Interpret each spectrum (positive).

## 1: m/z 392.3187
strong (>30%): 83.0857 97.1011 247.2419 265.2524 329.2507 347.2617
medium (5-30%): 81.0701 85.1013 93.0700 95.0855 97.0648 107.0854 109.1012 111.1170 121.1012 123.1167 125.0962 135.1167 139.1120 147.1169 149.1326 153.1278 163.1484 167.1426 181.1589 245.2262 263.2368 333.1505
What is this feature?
Ion formula probably C21H46NO3S+. Retention time: 305 s.
Fragment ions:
  m/z 81.0701 C6H9+
  m/z 83.0857 C6H11+
  m/z 85.1013 C6H13+
  m/z 93.0700 C7H9+
  m/z 95.0855 C7H11+
  m/z 97.0648 C6H9O+
  m/z 97.1011 C7H13+
  m/z 107.0854 C8H11+
  m/z 109.1012 C8H13+
  m/z 111.1170 C8H15+
  m/z 121.1012 C9H13+
  m/z 123.1167 C9H15+
  m/z 125.0962 C8H13O+
  m/z 135.1167 C10H15+
  m/z 139.1120 C9H15O+
  m/z 147.1169 C11H15+
  m/z 149.1326 C11H17+
  m/z 153.1278 C10H17O+
  m/z 163.1484 C12H19+
  m/z 167.1426 C11H19O+
  m/z 181.1589 C12H21O+
  m/z 245.2262 C18H29+ loss of C3H17NO3S
  m/z 247.2419 C18H31+ loss of C3H15NO3S
  m/z 263.2368 C18H31O+ loss of C3H15NO2S
  m/z 265.2524 C18H33O+ loss of C3H13NO2S
  m/z 329.2507 C19H37O2S+ loss of C2H9NO
  m/z 347.2617 C19H39O3S+ loss of C2H7N

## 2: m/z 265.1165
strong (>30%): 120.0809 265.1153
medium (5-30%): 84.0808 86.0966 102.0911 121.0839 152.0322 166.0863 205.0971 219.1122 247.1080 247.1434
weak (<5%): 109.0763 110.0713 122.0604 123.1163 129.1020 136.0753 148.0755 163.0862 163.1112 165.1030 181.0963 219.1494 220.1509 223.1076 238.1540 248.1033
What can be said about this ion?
Ion formula probably C11H18N2NaO4+. This scan alone may not settle the call. Retention time: 119 s.
Fragment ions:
  m/z 84.0808 C5H10N+ loss of C6H8NNaO4
  m/z 86.0966 C5H12N+ loss of C6H6NNaO4
  m/z 102.0911 C5H12NO+ loss of C6H6NNaO3
  m/z 109.0763 C6H9N2+ loss of C5H9NaO4
  m/z 120.0809 C8H10N+ loss of C3H8NNaO4
  m/z 122.0604 C7H8NO+ loss of C4H10NNaO3
  m/z 123.1163 C9H15+ loss of C2H3N2NaO4
  m/z 129.1020 C6H13N2O+ loss of C5H5NaO3
  m/z 136.0753 C8H10NO+ loss of C3H8NNaO3
  m/z 148.0755 C9H10NO+ loss of C2H8NNaO3
  m/z 152.0322 C5H7NNaO3+ loss of C6H11NO
  m/z 163.0862 C9H11N2O+ loss of C2H7NaO3
  m/z 165.1030 C9H13N2O+ loss of C2H5NaO3
  m/z 166.0863 C9H12NO2+ loss of C2H6NNaO2
  m/z 181.0963 C9H13N2O2+ loss of C2H5NaO2
  m/z 205.0971 C11H13N2O2+ loss of H5NaO2
  m/z 223.1076 C11H15N2O3+ loss of H3NaO
  m/z 265.1153 precursor

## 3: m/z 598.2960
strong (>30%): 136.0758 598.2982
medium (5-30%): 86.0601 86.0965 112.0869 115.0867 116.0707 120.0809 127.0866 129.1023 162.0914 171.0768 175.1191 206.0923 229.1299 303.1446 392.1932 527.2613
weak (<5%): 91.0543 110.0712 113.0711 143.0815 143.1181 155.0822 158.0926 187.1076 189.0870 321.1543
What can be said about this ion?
Formula candidates: C28H44N3O11+ 0.08. Fragments with one fitting formula: 136.0758 C8H10NO+, 129.1023 C6H13N2O+, 127.0866 C6H11N2O+, 120.0809 C8H10N+, 116.0707 C5H10NO2+, 115.0867 C5H11N2O+, 112.0869 C5H10N3+, 86.0965 C5H12N+, 86.0601 C4H8NO+. Possible markers: 136.0758 (tyrosine immonium), 120.0809 (phenylalanine immonium). Retention time: 134 s.

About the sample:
Organism: Homo sapiens
Acquired on: Q Exactive
Clinical group: no disease reported
Material: tooth powder
Extract: methanol-water (1:1)
Method: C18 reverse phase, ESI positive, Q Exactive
Data set: phase2 1000 teeth
